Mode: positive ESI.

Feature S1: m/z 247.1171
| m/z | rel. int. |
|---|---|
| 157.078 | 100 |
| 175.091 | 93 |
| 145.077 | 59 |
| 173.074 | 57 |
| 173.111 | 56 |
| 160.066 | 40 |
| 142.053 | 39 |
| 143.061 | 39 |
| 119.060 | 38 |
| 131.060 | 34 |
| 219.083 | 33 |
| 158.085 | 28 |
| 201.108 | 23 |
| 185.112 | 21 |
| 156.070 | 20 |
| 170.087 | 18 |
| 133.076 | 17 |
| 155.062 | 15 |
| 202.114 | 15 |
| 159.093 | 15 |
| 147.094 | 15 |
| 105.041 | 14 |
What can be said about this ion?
By mass alone: 133.076 C8H9N2+, 131.060 C8H7N2+, 119.060 C7H7N2+. Elutes at 3.4 min.

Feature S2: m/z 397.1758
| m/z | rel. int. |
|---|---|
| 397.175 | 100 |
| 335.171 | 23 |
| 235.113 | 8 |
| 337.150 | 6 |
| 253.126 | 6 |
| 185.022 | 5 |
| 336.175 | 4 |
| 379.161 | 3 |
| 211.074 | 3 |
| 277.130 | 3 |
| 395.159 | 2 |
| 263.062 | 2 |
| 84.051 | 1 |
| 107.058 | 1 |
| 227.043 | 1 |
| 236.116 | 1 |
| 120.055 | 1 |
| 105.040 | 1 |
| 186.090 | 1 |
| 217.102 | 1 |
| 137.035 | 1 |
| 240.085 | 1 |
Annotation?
Tentative composition C22H25N2O5+. Elutes at 3.1 min.

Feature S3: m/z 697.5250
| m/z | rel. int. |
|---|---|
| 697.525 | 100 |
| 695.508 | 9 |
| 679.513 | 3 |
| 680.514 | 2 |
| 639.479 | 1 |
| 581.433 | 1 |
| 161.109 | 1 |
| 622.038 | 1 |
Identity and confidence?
Likely inorganic or metal-containing ion. Elutes at 3.7 min.

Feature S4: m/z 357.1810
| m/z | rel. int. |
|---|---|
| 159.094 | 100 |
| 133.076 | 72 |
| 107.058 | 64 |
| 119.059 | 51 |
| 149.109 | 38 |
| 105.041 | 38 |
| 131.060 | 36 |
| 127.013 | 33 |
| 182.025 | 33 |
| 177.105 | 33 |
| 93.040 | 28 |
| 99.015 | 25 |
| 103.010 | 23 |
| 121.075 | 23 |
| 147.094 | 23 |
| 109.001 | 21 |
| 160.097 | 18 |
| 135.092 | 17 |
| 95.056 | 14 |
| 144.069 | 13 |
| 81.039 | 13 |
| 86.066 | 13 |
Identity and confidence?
By mass alone: 135.092 C8H11N2+, 133.076 C8H9N2+, 131.060 C8H7N2+. Elutes at 3.1 min.

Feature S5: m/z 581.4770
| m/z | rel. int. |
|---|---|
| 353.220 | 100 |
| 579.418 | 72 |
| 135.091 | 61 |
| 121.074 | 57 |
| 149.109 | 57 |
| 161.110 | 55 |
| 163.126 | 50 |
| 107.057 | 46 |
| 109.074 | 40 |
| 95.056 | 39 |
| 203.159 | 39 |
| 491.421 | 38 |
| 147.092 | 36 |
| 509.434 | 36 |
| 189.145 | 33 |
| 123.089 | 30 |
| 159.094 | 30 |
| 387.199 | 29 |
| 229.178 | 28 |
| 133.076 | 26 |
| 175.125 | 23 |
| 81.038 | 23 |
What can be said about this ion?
By mass alone: 147.092 C9H11N2+, 135.091 C8H11N2+, 133.076 C8H9N2+. Elutes at 3.8 min.

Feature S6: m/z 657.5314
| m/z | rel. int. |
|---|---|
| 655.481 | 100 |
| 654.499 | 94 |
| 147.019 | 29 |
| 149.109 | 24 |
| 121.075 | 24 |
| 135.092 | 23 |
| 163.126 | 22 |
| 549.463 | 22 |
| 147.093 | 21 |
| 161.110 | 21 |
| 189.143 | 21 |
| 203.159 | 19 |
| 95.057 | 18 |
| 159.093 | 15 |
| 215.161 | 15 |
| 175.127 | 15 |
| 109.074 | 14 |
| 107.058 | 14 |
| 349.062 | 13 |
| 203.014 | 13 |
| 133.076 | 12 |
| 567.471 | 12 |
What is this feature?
By mass alone: 135.092 C8H11N2+, 133.076 C8H9N2+. Elutes at 3.7 min.

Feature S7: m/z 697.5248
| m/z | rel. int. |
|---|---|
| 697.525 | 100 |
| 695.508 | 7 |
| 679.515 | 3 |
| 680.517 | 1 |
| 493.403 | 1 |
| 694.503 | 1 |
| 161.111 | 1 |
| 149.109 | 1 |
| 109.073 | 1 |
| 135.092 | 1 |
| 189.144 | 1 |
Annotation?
Likely inorganic or metal-containing ion. Elutes at 3.9 min.

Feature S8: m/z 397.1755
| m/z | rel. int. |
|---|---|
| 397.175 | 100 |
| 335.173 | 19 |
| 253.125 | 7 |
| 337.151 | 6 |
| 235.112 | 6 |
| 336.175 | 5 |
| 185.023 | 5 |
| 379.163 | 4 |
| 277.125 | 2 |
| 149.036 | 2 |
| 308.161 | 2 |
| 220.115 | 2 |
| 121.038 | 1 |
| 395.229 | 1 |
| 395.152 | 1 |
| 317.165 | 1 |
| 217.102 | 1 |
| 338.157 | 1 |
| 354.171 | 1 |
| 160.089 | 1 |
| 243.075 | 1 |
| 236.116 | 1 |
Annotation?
Neutral losses: H2O to 379.163. Tentative formulas, best first: C20H24F3N2O3+ 0.19. Elutes at 3.1 min.

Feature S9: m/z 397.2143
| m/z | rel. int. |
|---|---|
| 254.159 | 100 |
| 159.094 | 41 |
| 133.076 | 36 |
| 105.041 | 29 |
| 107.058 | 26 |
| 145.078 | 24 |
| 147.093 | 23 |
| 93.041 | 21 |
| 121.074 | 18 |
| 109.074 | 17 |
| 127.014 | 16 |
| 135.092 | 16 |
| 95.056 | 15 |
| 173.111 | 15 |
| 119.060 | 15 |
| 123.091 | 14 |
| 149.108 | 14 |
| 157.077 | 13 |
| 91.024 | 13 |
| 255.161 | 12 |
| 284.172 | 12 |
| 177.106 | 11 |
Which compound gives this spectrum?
By mass alone: 149.108 C9H13N2+, 135.092 C8H11N2+, 133.076 C8H9N2+, 123.091 C7H11N2+, 119.060 C7H7N2+. Elutes at 3.7 min.

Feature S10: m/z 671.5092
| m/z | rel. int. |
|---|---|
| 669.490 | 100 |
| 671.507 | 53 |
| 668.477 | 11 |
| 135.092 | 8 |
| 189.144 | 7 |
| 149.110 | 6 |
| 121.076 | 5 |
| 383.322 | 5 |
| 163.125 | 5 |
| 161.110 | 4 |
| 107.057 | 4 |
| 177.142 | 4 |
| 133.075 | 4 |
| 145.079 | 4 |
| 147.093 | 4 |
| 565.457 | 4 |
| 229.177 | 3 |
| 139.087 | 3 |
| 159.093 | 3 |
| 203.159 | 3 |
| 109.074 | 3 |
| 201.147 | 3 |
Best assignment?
By mass alone: 135.092 C8H11N2+, 121.076 C7H9N2+. Elutes at 3.7 min.

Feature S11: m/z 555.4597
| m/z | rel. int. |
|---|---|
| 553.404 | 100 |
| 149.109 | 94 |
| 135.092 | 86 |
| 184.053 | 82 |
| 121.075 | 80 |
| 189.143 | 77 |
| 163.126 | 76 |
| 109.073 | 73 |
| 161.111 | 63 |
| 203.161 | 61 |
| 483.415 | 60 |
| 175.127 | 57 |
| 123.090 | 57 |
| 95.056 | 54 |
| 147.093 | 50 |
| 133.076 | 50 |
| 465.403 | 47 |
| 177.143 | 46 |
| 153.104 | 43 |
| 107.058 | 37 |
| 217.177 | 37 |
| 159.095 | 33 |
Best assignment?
By mass alone: 135.092 C8H11N2+, 133.076 C8H9N2+. Elutes at 3.9 min.

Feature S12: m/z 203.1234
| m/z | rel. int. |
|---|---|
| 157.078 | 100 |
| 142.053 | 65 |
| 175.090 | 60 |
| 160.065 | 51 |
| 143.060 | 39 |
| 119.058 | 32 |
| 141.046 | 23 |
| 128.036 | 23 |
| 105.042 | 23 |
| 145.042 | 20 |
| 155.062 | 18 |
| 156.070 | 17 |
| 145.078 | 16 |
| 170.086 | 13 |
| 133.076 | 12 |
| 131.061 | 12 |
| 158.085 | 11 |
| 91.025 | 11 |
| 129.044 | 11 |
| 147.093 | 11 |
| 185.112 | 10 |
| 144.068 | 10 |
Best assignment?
Neutral losses: H2O to 185.112. Elutes at 3.4 min.

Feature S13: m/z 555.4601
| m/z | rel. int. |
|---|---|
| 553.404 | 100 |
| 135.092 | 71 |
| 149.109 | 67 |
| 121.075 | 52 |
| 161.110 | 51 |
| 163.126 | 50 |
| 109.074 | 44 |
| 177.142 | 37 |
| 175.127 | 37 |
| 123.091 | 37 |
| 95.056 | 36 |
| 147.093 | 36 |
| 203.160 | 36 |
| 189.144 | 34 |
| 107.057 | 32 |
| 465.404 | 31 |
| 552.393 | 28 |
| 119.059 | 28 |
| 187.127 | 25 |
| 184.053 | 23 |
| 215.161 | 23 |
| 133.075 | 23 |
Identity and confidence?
By mass alone: 135.092 C8H11N2+, 133.075 C8H9N2+. Elutes at 3.8 min.

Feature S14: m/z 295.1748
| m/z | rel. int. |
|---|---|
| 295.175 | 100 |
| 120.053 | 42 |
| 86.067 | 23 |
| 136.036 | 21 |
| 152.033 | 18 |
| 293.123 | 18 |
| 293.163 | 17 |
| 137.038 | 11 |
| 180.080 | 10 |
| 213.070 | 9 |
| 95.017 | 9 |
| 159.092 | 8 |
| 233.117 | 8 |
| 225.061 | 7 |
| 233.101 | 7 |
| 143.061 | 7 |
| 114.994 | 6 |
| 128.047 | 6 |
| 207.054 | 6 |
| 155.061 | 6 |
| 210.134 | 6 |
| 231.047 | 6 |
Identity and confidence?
By mass alone: 159.092 C10H11N2+. Often a marker: 159.092 (tryptophan immonium); isomers are possible. Elutes at 3.1 min.

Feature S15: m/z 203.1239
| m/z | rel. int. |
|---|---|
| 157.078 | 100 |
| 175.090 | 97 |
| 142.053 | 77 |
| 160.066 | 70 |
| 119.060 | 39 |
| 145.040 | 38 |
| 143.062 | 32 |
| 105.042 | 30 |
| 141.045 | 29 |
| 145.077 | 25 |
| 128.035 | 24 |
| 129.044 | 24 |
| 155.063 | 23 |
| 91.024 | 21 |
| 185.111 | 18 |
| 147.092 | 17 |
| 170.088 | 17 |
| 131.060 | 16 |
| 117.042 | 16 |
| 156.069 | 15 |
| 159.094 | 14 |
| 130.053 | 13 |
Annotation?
Unassigned. Elutes at 3.3 min.

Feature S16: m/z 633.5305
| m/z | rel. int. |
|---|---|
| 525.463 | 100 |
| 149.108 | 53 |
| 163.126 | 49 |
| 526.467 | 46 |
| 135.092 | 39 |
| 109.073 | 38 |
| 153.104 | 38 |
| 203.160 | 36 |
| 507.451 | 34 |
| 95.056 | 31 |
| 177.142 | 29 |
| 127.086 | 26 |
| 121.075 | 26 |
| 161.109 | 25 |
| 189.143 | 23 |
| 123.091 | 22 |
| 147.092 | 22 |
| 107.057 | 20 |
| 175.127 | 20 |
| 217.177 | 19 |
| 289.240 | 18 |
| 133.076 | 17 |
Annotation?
By mass alone: 147.092 C9H11N2+, 135.092 C8H11N2+, 133.076 C8H9N2+. Elutes at 3.9 min.

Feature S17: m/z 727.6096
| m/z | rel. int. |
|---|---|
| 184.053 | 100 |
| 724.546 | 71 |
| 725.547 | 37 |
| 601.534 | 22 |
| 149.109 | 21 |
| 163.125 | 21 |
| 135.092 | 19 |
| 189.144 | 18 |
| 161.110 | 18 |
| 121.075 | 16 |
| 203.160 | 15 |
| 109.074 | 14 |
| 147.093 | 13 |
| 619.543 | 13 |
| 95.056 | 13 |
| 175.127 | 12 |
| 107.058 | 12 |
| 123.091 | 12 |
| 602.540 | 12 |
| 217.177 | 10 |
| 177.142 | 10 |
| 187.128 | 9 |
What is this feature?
By mass alone: 135.092 C8H11N2+. Elutes at 3.9 min.

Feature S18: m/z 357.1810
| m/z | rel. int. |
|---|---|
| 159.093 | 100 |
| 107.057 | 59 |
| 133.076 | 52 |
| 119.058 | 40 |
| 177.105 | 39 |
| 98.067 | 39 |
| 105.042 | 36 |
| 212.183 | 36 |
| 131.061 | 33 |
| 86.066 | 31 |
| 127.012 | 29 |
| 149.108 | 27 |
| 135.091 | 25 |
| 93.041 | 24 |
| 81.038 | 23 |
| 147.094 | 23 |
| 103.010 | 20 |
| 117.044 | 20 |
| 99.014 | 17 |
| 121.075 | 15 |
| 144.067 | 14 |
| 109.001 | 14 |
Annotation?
By mass alone: 135.091 C8H11N2+, 133.076 C8H9N2+. Elutes at 3.1 min.

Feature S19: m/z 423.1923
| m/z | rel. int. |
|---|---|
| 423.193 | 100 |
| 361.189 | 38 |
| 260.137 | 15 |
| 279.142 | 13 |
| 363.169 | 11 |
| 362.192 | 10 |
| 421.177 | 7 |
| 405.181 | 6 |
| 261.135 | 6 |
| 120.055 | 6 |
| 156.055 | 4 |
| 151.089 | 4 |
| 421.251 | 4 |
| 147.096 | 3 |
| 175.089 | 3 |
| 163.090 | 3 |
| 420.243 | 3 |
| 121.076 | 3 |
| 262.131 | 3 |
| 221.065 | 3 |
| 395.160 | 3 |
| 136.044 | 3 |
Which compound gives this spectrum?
C24H27N2O5+; most likely C24H26N2O5 as [M+H]+. No structure assigned. Elutes at 3.4 min.
Fragment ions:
- 423.193 = precursor
- 405.181 = C24H25N2O4+ (H2O lost)
- 395.160 = C22H23N2O5+ (C2H4 lost)
- 363.169 = C22H23N2O3+ (C2H4O2 lost)
- 361.189 = C23H25N2O2+ (CH2O3 lost)
- 261.135 = C15H19NO3+•
- 121.076 = C7H9N2+

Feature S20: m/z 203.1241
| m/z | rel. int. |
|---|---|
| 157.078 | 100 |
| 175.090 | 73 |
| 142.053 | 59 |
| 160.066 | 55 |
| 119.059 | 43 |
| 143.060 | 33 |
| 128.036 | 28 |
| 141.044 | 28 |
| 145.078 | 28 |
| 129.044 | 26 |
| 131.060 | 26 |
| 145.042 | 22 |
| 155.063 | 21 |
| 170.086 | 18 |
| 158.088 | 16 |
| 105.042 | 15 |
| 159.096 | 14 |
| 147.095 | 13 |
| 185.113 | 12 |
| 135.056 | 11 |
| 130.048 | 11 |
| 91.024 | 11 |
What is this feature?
Neutral losses: H2O to 185.113. Elutes at 3.4 min.

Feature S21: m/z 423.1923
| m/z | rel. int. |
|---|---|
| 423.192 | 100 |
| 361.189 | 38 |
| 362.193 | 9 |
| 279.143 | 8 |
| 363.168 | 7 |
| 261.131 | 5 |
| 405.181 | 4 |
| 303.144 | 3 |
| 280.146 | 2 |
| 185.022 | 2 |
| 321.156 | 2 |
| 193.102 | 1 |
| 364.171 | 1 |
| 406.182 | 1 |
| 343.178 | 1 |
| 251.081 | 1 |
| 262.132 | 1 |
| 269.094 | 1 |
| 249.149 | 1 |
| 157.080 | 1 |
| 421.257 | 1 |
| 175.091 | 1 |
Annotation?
Tentative composition C24H27N2O5+. This scan alone may not settle the call. Elutes at 3.3 min.

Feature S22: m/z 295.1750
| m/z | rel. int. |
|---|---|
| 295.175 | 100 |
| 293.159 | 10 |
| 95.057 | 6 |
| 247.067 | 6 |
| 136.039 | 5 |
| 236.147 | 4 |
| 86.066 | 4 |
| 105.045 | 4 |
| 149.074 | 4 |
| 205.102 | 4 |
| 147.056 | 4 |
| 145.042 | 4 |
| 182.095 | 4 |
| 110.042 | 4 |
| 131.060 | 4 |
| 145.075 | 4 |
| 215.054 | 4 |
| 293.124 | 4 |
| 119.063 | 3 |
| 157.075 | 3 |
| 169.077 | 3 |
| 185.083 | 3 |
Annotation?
By mass alone: 145.075 C9H9N2+, 131.060 C8H7N2+, 105.045 C6H5N2+. Elutes at 3.2 min.

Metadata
Sample origin: Gymnopilus ventricosus
Instrument: impact HD
Run details: setting: wild collected, mushroom festival, rural; material: mushroom fruiting body tissue; extract: methanol
Project: Mount Pisgah Mushrooms 2019 Samples
